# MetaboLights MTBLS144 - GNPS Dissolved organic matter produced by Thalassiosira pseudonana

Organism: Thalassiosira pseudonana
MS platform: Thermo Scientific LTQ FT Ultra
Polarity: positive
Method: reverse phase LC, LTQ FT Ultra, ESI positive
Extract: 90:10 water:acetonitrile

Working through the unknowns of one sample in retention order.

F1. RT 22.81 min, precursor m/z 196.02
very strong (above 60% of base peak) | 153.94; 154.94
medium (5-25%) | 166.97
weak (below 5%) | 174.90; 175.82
Reads as inorganic or metal-containing ion.

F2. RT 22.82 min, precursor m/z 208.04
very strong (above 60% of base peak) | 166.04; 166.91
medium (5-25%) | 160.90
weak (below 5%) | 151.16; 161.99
Reads as inorganic or metal-containing ion. A better scan would help confirm this.

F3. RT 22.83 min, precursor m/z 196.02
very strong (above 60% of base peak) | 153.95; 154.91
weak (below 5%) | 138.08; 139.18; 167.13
Reads as inorganic or metal-containing ion. A better scan would help confirm this.
